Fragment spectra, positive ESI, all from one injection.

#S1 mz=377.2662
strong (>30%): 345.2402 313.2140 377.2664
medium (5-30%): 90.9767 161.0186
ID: Neutral losses: CH4O to 345.2402. Ranked ion formulas (unconfirmed): C21H38NaO4+, score 0.08. It comes off at 19.5 min.

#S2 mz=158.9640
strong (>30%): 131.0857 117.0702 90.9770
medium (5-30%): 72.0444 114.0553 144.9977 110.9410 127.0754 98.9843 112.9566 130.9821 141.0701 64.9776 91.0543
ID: Unassigned. It comes off at 15.8 min.

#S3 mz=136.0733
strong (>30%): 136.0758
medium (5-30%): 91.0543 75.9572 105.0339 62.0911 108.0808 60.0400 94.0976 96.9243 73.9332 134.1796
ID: Ion formula probably C6H11NNaO+. Another ion of the same compound would help confirm this. It comes off at 18.8 min.

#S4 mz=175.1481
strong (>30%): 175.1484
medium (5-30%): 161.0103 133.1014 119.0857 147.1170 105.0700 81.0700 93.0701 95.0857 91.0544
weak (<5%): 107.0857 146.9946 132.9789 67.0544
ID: Composition C13H19+; not identified further. It comes off at 17.0 min.
Peak formulas, by exact mass: m/z 175.1484 C13H19+ (precursor) | m/z 147.1170 C11H15+ loss of C2H4 | m/z 133.1014 C10H13+ loss of C3H6 | m/z 119.0857 C9H11+ loss of C4H8 | m/z 107.0857 C8H11+ loss of C5H8 | m/z 105.0700 C8H9+ loss of C5H10 | m/z 95.0857 C7H11+ loss of C6H8 | m/z 93.0701 C7H9+ loss of C6H10 | m/z 91.0544 C7H7+ loss of C6H12 | m/z 81.0700 C6H9+ loss of C7H10 | m/z 67.0544 C5H7+

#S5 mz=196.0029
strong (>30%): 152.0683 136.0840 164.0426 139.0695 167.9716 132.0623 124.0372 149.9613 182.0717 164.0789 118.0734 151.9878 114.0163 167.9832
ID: Neutral losses: C2H4 to 167.9716, C2H6O to 149.9613. It comes off at 16.5 min.

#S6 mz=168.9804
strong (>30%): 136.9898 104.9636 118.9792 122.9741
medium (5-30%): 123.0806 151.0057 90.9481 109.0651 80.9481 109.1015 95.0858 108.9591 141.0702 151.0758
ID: Likely inorganic or metal-containing ion. It comes off at 17.6 min.

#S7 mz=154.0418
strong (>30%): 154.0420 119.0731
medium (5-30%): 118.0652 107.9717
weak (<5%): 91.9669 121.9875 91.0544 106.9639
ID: Ion formula probably C8H9ClN+. The call may need more than this one scan. It comes off at 13.4 min.
Candidates for C8H8ClN [M+H]+, with the chance of each: 5-chloro-2,3-dihydro-1H-indole, Clc1ccc2c(c1)CCN2, p=9% | 4-chloro-2,3-dihydro-1H-indole, Clc1cccc2c1CCN2, p=6% | 7-chloro-2,3-dihydro-1H-indole, Clc1cccc2c1NCC2, p=5% | none of these, p=80%
Peak formulas, by exact mass: m/z 154.0420 C8H9ClN+ (precursor) | m/z 119.0731 C8H9N+• | m/z 118.0652 C8H8N+ loss of HCl

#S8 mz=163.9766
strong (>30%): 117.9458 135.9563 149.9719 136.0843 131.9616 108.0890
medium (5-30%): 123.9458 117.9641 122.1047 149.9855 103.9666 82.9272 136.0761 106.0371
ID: No annotation. It comes off at 16.3 min.

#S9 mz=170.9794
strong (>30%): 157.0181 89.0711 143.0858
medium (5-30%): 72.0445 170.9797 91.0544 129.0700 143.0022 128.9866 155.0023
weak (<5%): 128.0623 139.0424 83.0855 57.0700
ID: Unassigned. It comes off at 19.2 min.

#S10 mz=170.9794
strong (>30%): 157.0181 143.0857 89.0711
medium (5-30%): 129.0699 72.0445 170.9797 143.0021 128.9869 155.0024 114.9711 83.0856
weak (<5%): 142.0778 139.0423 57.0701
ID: Unassigned. It comes off at 18.6 min.

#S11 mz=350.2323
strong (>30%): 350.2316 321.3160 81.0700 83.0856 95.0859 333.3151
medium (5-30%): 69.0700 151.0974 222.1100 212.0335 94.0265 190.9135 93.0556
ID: Ion formula probably C20H32NO4+. It comes off at 18.8 min.
Peak formulas, by exact mass: m/z 350.2316 C20H32NO4+ (precursor) | m/z 151.0974 C6H15O4+ | m/z 95.0859 C7H11+ | m/z 93.0556 C3H9O3+ | m/z 83.0856 C6H11+ | m/z 81.0700 C6H9+ | m/z 69.0700 C5H9+

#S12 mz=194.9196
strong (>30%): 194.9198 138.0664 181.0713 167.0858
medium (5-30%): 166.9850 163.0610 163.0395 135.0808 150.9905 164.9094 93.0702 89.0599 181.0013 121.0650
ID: Neutral losses: CH2O to 164.9094. It comes off at 18.4 min.

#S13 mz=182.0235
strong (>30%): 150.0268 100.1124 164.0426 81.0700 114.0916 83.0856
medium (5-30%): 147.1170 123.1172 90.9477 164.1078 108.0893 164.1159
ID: No confident match or formula. It comes off at 15.8 min.

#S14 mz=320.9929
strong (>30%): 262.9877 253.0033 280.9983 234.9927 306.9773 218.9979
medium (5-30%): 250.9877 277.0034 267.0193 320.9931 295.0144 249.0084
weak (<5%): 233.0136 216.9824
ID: Neutral losses: CO2 to 277.0034, C3H2O3 to 234.9927. Ranked ion formulas (unconfirmed): C12H11Cl2O6+, score 0.15. It comes off at 13.2 min.

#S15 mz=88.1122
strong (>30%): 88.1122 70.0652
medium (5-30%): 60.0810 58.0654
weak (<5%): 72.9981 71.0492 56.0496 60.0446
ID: Likely formula C5H13N ([M+H]+, ion C5H14N+). It comes off at 15.9 min.

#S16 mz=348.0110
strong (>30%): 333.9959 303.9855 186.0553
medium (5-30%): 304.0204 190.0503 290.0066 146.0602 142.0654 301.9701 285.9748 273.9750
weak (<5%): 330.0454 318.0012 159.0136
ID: Neutral losses: CO2 to 304.0204. Ranked ion formulas (unconfirmed): C14H10N3O4S2+, score 0.58. The first would be C14H9N3O4S2 as [M+H]+. Assuming C14H10N3O4S2+: peaks explained: 333.9959 C13H8N3O4S2+, 304.0204 C13H10N3O2S2+, 290.0066 C12H8N3O2S2+, 190.0503 C10H8NO3+, 186.0553 C11H8NO2+, 142.0654 C10H8N+. It comes off at 14.5 min.

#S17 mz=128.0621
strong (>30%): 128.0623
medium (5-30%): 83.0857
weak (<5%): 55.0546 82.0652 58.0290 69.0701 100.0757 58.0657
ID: No annotation. It comes off at 18.5 min.

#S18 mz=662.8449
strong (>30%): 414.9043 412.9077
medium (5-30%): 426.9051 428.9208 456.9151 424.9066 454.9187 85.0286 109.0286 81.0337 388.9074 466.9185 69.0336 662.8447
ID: Small ions: 85.0286 C4H5O2+. It comes off at 13.6 min.

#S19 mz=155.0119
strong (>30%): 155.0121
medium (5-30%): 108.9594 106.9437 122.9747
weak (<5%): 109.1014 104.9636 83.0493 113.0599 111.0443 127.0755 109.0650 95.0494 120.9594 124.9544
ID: Probably not a sample metabolite as such: iron adduct ion, FeCH11N2O3+. It comes off at 14.0 min.

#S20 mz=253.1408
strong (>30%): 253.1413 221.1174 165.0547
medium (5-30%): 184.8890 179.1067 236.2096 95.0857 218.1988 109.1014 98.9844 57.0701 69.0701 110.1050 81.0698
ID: Small ions: 109.1014 C8H13+, 95.0857 C7H11+, 81.0698 C6H9+, 69.0701 C5H9+, 57.0701 C4H9+. It comes off at 18.4 min.

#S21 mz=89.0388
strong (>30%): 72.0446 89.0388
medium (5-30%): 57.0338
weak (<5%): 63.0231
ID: Ion formula probably C7H5+. May be an in-source fragment. Some main peaks are unassigned, so the spectrum may be mixed. It comes off at 14.5 min.

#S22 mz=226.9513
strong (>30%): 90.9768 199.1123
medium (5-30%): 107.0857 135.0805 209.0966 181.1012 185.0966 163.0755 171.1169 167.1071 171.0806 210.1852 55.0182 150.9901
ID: Probably not a sample metabolite as such: salt cluster ion, C3HO4F3Na3+. It comes off at 16.5 min.

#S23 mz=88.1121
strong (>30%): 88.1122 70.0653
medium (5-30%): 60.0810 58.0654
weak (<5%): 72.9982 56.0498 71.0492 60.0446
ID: Likely formula C5H13N ([M+H]+, ion C5H14N+). It comes off at 16.3 min.

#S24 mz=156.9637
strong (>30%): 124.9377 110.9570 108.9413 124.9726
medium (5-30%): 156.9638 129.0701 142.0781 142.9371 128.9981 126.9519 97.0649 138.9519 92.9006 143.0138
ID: Likely inorganic or metal-containing ion. It comes off at 17.7 min.

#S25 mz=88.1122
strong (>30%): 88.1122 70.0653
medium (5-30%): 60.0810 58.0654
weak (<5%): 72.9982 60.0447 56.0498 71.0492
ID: Likely formula C5H13N ([M+H]+, ion C5H14N+). It comes off at 16.7 min.

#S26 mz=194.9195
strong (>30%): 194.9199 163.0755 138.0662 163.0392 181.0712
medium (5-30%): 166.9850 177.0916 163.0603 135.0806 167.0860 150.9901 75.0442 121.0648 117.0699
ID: No annotation. It comes off at 19.1 min.

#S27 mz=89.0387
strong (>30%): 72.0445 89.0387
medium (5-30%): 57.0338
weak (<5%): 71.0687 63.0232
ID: Ion formula probably C7H5+. May be an in-source fragment. It comes off at 13.2 min.

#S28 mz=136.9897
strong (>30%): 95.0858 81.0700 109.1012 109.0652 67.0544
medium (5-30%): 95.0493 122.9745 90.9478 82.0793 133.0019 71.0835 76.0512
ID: Neutral losses: C2H6O to 90.9478. It comes off at 18.9 min.

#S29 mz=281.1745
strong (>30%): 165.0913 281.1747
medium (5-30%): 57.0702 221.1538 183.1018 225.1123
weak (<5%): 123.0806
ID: Likely formula C16H24O4 ([M+H]+, ion C16H25O4+). It comes off at 18.0 min.
Peak formulas, by exact mass: m/z 281.1747 C16H25O4+ (precursor) | m/z 225.1123 C12H17O4+ loss of C4H8 | m/z 221.1538 C14H21O2+ loss of C2H4O2 | m/z 183.1018 C10H15O3+ loss of C6H10O | m/z 165.0913 C10H13O2+ | m/z 57.0702 C4H9+

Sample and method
MS platform: Q Exactive HF
Sample metadata: material: river surface water; method: LC-HRMS Q Exactive HF, positive mode; extract: solid-phase extraction (HLB disk), acetonitrile/water 10:90; setting: river, Luxembourg monitoring
Data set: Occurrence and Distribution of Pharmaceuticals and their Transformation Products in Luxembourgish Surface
